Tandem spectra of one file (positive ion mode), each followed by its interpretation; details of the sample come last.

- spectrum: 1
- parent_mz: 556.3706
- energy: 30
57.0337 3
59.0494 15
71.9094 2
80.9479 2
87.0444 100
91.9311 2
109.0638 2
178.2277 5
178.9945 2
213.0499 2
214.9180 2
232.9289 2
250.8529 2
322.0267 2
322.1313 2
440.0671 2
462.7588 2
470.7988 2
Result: Small ions: 87.0444 C4H7O2+, 59.0494 C3H7O+.

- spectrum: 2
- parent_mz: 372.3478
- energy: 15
80.9479 1
89.0600 2
90.0632 1
93.0368 1
133.0862 2
134.0894 1
177.1122 1
283.2634 15 <C18H35O2+ loss of C4H11NO>
372.3473 100 <C22H46NO3+ precursor>
Result: Tentatively 2-hexadecanoyloxyethyl-(2-hydroxyethyl)-dimethylazanium, CCCCCCCCCCCCCCCC(=O)OCC[N+](C)(C)CCO or a related isomer (C22H46NO3, [M]+).
Chance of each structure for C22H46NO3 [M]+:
2-hexadecanoyloxyethyl-(2-hydroxyethyl)-dimethylazanium, CCCCCCCCCCCCCCCC(=O)OCC[N+](C)(C)CCO (0.64)
other (0.36)

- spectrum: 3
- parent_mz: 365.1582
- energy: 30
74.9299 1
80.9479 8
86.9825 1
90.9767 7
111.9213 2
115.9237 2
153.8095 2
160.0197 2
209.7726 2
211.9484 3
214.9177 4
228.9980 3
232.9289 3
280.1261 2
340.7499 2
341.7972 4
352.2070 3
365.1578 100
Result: Tentative composition C14H30KO8+. Another ion of the same compound would help confirm this.

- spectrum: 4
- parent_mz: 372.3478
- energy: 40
57.0701 3
71.0857 2
75.0262 2
83.0856 1
85.1013 1
89.0598 1
93.0368 3
95.0857 2
283.2634 100 <C18H35O2+ loss of C4H11NO>
Result: Likely 2-hexadecanoyloxyethyl-(2-hydroxyethyl)-dimethylazanium, CCCCCCCCCCCCCCCC(=O)OCC[N+](C)(C)CCO or a close isomer (C22H46NO3, [M]+).
Chance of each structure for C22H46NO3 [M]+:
2-hexadecanoyloxyethyl-(2-hydroxyethyl)-dimethylazanium, CCCCCCCCCCCCCCCC(=O)OCC[N+](C)(C)CCO (0.72)
other (0.28)

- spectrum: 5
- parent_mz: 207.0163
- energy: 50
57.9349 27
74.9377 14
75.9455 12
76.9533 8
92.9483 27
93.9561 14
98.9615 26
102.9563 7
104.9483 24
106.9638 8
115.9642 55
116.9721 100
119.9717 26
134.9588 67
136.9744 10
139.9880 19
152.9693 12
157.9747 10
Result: Reads as inorganic or metal-containing ion.

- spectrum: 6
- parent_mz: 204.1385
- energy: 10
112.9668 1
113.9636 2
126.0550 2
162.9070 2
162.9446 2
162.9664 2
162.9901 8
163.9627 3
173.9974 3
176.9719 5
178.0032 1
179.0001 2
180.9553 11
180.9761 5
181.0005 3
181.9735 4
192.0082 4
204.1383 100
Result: No annotation.

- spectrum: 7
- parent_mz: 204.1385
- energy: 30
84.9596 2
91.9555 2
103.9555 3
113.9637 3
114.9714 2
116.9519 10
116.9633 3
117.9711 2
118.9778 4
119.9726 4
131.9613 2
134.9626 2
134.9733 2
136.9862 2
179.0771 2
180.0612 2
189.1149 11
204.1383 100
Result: Tentative composition C13H18NO+.

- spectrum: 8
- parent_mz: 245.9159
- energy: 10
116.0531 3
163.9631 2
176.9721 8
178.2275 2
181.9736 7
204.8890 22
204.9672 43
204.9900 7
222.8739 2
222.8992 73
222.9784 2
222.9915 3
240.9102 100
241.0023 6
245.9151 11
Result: Reads as inorganic or metal-containing ion.

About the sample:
Organism listed for the study: Homo sapiens
Title: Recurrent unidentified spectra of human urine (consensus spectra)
